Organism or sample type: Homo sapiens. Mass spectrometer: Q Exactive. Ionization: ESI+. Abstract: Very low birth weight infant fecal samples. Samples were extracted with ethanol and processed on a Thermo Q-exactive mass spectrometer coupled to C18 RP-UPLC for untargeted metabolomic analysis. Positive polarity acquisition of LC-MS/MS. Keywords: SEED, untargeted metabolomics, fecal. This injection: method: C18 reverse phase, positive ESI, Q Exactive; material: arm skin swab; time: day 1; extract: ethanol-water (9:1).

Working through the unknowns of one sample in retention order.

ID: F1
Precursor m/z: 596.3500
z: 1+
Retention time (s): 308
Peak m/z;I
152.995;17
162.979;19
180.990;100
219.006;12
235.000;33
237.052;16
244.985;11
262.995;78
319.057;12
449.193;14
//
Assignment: Formula: undetermined. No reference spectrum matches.

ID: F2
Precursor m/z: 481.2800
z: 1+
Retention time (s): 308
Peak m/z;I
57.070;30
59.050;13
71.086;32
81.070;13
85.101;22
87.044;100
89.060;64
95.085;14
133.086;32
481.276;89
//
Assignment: Tentative composition C24H42NaO8+. This ion alone may not settle the call.
Peaks: 57.070 C4H9+ | 59.050 C3H7O+ | 71.086 C5H11+ | 81.070 C6H9+ | 85.101 C6H13+ | 87.044 C4H7O2+ | 89.060 C4H9O2+ | 95.085 C7H11+ | 133.086 C6H13O3+ | 481.276 C24H42NaO8+ precursor

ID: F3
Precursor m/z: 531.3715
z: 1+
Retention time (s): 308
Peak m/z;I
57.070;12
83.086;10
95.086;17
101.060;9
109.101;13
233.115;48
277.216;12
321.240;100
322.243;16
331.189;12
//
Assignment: Fragments with one fitting formula: 109.101 C8H13+, 95.086 C7H11+, 83.086 C6H11+, 57.070 C4H9+. Formula: undetermined. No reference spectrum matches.

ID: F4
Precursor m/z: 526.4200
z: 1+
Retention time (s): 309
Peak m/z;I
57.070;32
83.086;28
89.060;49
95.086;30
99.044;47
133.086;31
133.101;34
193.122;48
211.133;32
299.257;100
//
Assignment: Fragments with one fitting formula: 133.101 C10H13+, 95.086 C7H11+, 89.060 C4H9O2+, 83.086 C6H11+, 57.070 C4H9+. Possible markers: 89.060 (polyethylene glycol unit). Formula: undetermined. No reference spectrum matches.

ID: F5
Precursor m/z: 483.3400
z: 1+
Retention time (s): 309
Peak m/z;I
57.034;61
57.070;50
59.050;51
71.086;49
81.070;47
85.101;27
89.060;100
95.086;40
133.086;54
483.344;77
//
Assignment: Fragments with one fitting formula: 95.086 C7H11+, 89.060 C4H9O2+, 85.101 C6H13+, 81.070 C6H9+, 71.086 C5H11+, 59.050 C3H7O+, 57.070 C4H9+, 57.034 C3H5O+. Possible markers: 89.060 (polyethylene glycol unit). Tentative formulas, best first: C26H47N2O6+, score 0.08. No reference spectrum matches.

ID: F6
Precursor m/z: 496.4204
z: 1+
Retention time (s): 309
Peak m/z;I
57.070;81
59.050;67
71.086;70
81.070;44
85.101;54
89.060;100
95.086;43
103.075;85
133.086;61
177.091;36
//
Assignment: Tentative composition C26H58NO7+.
Chance of each structure for C26H54O7 [M+NH4]+: CCCCCCCCCCCCCOCCOCCOCCOCCOCCOCCOC, p=0.22 | 3,6,9,12,15,18-Hexaoxadotriacontan-1-ol, CCCCCCCCCCCCCCOCCOCCOCCOCCOCCOCCO, p=0.04 | none of these, p=0.74
Peaks: 57.070 C4H9+ | 59.050 C3H7O+ | 71.086 C5H11+ | 81.070 C6H9+ | 85.101 C6H13+ | 95.086 C7H11+ | 103.075 C5H11O2+ | 177.091 C11H13O2+

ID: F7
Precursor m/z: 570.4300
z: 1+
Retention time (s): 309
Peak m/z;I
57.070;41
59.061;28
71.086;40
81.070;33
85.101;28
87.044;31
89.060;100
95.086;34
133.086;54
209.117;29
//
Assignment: Fragments with one fitting formula: 95.086 C7H11+, 89.060 C4H9O2+, 87.044 C4H7O2+, 85.101 C6H13+, 81.070 C6H9+, 71.086 C5H11+, 59.061 C2H7N2+, 57.070 C4H9+. Possible markers: 89.060 (polyethylene glycol unit). Formula: undetermined. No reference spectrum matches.

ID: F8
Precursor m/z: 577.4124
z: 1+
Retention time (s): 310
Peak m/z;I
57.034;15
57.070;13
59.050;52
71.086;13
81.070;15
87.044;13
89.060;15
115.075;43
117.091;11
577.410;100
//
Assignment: Fragments with one fitting formula: 117.091 C6H13O2+, 89.060 C4H9O2+, 87.044 C4H7O2+, 81.070 C6H9+, 71.086 C5H11+, 59.050 C3H7O+, 57.070 C4H9+, 57.034 C3H5O+. Possible markers: 89.060 (polyethylene glycol unit). Tentative formulas, best first: C34H57O7+, score 0.32. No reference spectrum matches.

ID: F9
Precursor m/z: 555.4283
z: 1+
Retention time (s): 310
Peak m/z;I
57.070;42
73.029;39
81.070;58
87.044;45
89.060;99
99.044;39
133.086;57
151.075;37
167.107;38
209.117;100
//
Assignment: Tentative composition C28H60NO9+. What was isolated is the M+1 isotope of that ion.

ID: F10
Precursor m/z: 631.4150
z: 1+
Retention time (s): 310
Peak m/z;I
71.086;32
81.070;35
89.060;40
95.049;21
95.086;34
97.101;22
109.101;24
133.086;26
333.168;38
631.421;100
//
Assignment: Fragments with one fitting formula: 109.101 C8H13+, 97.101 C7H13+, 95.086 C7H11+, 89.060 C4H9O2+, 81.070 C6H9+, 71.086 C5H11+. Possible markers: 89.060 (polyethylene glycol unit). Formula: undetermined. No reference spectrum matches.

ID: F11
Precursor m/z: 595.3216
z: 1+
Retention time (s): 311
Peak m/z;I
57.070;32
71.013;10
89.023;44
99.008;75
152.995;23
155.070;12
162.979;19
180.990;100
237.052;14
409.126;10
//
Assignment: Tentative composition C28H52O11P+.
Peaks: 57.070 C4H9+ | 71.013 C3H3O2+ | 89.023 C3H5O3+ | 99.008 C4H3O3+ | 152.995 C3H6O5P+ | 155.070 C8H11O3+ | 162.979 C4H4O5P+ | 180.990 C4H6O6P+ | 237.052 C8H14O6P+ | 409.126 C16H26O10P+

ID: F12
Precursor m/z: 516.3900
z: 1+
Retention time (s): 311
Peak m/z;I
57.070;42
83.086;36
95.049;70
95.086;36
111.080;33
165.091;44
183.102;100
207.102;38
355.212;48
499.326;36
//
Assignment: Likely formula C28H50O7 ([M+NH4]+, ion C28H54NO7+).
Peaks: 57.070 C4H9+ | 83.086 C6H11+ | 95.049 C6H7O+ | 95.086 C7H11+ | 111.080 C7H11O+ | 165.091 C10H13O2+ | 183.102 C10H15O3+ | 207.102 C12H15O3+

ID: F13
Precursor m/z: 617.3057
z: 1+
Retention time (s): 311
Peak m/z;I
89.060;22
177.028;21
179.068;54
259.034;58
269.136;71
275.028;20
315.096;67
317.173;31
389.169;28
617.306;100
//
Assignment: Fragments with one fitting formula: 89.060 C4H9O2+. Possible markers: 89.060 (polyethylene glycol unit). Formula: undetermined. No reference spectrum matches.

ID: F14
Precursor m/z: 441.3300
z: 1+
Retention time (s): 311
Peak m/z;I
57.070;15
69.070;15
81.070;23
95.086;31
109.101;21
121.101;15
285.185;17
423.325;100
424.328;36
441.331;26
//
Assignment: Fragments with one fitting formula: 109.101 C8H13+, 95.086 C7H11+, 81.070 C6H9+, 69.070 C5H9+, 57.070 C4H9+. Formula: undetermined. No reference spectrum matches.

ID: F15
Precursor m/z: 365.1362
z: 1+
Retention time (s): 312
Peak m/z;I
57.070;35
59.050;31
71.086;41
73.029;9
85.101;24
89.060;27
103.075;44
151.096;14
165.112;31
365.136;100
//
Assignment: Fragments with one fitting formula: 89.060 C4H9O2+, 85.101 C6H13+, 73.029 C3H5O2+, 71.086 C5H11+, 59.050 C3H7O+, 57.070 C4H9+. Possible markers: 89.060 (polyethylene glycol unit). Tentative formulas, best first: C22H21O5+, score 0.17. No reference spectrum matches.

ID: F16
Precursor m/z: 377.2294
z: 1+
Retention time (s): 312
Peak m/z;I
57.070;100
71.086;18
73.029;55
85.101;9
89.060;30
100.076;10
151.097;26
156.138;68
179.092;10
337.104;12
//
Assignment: Tentative composition C22H33O5+. May be an in-source fragment.
Peaks: 57.070 C4H9+ | 71.086 C5H11+ | 73.029 C3H5O2+ | 85.101 C6H13+ | 151.097 C6H15O4+ | 179.092 C7H15O5+

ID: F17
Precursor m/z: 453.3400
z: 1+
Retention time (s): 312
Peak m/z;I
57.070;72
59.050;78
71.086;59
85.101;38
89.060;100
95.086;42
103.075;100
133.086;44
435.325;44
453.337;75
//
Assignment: Fragments with one fitting formula: 95.086 C7H11+, 89.060 C4H9O2+, 85.101 C6H13+, 71.086 C5H11+, 59.050 C3H7O+, 57.070 C4H9+. Possible markers: 89.060 (polyethylene glycol unit). Tentative formulas, best first: C23H49O8+, score 0.08. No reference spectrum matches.

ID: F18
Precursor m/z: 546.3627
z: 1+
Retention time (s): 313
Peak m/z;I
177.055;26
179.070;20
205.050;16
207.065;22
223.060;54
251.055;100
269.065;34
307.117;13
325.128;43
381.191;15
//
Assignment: Likely formula C28H48O9 ([M+NH4]+, ion C28H52NO9+).
Peaks: 177.055 C10H9O3+ | 179.070 C10H11O3+ | 205.050 C11H9O4+ | 207.065 C11H11O4+ | 223.060 C11H11O5+ | 251.055 C12H11O6+ | 269.065 C12H13O7+

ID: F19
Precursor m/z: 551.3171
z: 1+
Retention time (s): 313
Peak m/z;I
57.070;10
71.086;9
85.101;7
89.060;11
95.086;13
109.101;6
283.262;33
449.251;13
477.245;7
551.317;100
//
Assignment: Likely formula C28H48O9 ([M+Na]+, ion C28H48NaO9+).
Peaks: 57.070 C4H9+ | 71.086 C5H11+ | 85.101 C6H13+ | 89.060 C4H9O2+ | 95.086 C7H11+ | 109.101 C8H13+ | 283.262 C18H35O2+ | 477.245 C24H38NaO8+ loss of C4H10O | 551.317 C28H48NaO9+ precursor

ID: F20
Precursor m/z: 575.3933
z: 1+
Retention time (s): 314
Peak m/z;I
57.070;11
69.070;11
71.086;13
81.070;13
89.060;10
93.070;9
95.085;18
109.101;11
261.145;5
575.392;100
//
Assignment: Tentative formulas, best first: C34H55O7+, score 0.58. The first would be C34H54O7 as [M+H]+. Assuming C34H55O7+: fragments: 109.101 C8H13+, 95.085 C7H11+, 93.070 C7H9+, 81.070 C6H9+, 71.086 C5H11+, 69.070 C5H9+, 57.070 C4H9+. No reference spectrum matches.

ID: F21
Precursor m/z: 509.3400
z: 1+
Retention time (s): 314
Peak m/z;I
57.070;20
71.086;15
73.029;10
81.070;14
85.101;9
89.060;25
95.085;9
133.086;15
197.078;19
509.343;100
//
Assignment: Fragments with one fitting formula: 95.085 C7H11+, 89.060 C4H9O2+, 85.101 C6H13+, 81.070 C6H9+, 73.029 C3H5O2+, 71.086 C5H11+, 57.070 C4H9+. Possible markers: 89.060 (polyethylene glycol unit). Formula: undetermined. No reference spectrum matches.

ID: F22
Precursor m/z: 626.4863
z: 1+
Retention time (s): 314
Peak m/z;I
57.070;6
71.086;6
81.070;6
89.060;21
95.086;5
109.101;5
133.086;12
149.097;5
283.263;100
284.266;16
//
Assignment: [M+NH4]+ of C32H64O10; probably CCCCCCCCCCCCCCCC(=O)OCCOCCOCCOCCOCCOCCOCCOCCO or a near isomer. Likely class: Fatty Acyls.
Chance of each structure for C32H64O10 [M+NH4]+: CCCCCCCCCCCCCCCC(=O)OCCOCCOCCOCCOCCOCCOCCOCCO, p=0.75 | none of these, p=0.25
Peaks: 57.070 C4H9+ | 71.086 C5H11+ | 81.070 C6H9+ | 89.060 C4H9O2+ | 95.086 C7H11+ | 109.101 C8H13+ | 133.086 C6H13O3+ | 149.097 C10H13O+ | 283.263 C18H35O2+

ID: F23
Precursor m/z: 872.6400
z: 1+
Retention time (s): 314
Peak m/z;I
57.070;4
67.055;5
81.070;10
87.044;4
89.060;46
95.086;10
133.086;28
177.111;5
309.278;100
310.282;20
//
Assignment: Fragments with one fitting formula: 95.086 C7H11+, 89.060 C4H9O2+, 81.070 C6H9+. Possible markers: 89.060 (polyethylene glycol unit). Formula: undetermined. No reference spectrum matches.

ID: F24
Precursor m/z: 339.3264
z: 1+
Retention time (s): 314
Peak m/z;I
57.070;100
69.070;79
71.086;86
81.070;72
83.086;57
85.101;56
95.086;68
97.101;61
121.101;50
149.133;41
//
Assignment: Tentatively 8-hydroxydocosanoic acid, CCCCCCCCCCCCCCC(O)CCCCCCC(=O)O or a related isomer (C22H44O3, [M+H-H2O]+).
Peaks: 57.070 C4H9+ | 69.070 C5H9+ | 71.086 C5H11+ | 81.070 C6H9+ | 83.086 C6H11+ | 85.101 C6H13+ | 95.086 C7H11+ | 97.101 C7H13+ | 149.133 C11H17+

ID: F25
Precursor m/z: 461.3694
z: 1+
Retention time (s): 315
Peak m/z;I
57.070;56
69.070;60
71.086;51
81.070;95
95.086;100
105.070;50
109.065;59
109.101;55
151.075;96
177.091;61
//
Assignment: Fragments with one fitting formula: 109.101 C8H13+, 105.070 C8H9+, 95.086 C7H11+, 81.070 C6H9+, 71.086 C5H11+, 69.070 C5H9+, 57.070 C4H9+. Tentative formulas, best first: C23H49N4O5+, score 0.11. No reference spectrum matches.

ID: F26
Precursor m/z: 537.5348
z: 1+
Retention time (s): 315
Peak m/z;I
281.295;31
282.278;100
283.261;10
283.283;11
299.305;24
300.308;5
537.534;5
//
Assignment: Tentatively N-[2-(hexadecanoylamino)ethyl]hexadecanamide, CCCCCCCCCCCCCCCC(=O)NCCNC(=O)CCCCCCCCCCCCCCC or a related isomer (C34H68N2O2, [M+H]+).
Chance of each structure for C34H68N2O2 [M+H]+: N-[2-(hexadecanoylamino)ethyl]hexadecanamide, CCCCCCCCCCCCCCCC(=O)NCCNC(=O)CCCCCCCCCCCCCCC, p=0.67 | none of these, p=0.33
Peaks: 281.295 C18H37N2+ | 282.278 C18H36NO+ | 299.305 C18H39N2O+ | 537.534 C34H69N2O2+ precursor

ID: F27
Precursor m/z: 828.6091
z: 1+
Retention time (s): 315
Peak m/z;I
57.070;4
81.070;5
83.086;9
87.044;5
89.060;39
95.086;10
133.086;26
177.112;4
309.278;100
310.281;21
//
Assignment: Tentatively CCCCCCCCC=CCCCCCCCC(=O)OCCOCCOCCOCCOCCOCCOCCOCCOCCOCCOCCOCCO or a related isomer (C42H82O14, [M+NH4]+).
Chance of each structure for C42H82O14 [M+NH4]+: CCCCCCCCC=CCCCCCCCC(=O)OCCOCCOCCOCCOCCOCCOCCOCCOCCOCCOCCOCCO, p=0.66 | none of these, p=0.34
Peaks: 57.070 C4H9+ | 81.070 C6H9+ | 83.086 C6H11+ | 87.044 C4H7O2+ | 89.060 C4H9O2+ | 95.086 C7H11+ | 133.086 C6H13O3+ | 177.112 C8H17O4+ | 309.278 C20H37O2+

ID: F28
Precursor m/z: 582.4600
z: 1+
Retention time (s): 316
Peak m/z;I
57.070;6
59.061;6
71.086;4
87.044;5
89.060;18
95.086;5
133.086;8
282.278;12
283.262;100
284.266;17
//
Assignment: Tentatively CCCCCCCCCCCCCCCC(=O)OCCOCCOCCOCCOCCOCCOCCO or a related isomer (C30H60O9, [M+NH4]+).
Chance of each structure for C30H60O9 [M+NH4]+: CCCCCCCCCCCCCCCC(=O)OCCOCCOCCOCCOCCOCCOCCO, p=0.70 | none of these, p=0.30
Peaks: 57.070 C4H9+ | 71.086 C5H11+ | 87.044 C4H7O2+ | 89.060 C4H9O2+ | 95.086 C7H11+ | 133.086 C6H13O3+ | 282.278 C18H36NO+ | 283.262 C18H35O2+

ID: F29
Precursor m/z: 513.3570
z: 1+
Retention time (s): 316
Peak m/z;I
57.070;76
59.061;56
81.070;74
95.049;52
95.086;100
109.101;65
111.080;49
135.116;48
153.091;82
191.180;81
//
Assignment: Fragments with one fitting formula: 135.116 C10H15+, 109.101 C8H13+, 95.086 C7H11+, 81.070 C6H9+, 59.061 C2H7N2+, 57.070 C4H9+. Formula: undetermined. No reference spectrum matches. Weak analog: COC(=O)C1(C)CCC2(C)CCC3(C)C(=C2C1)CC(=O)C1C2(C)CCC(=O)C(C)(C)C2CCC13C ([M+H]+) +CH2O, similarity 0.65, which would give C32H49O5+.

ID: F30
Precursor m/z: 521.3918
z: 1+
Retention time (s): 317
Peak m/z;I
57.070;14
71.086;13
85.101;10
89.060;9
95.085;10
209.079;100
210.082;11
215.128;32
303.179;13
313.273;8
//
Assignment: Fragments with one fitting formula: 95.085 C7H11+, 89.060 C4H9O2+, 85.101 C6H13+, 71.086 C5H11+, 57.070 C4H9+. Formula: undetermined. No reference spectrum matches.
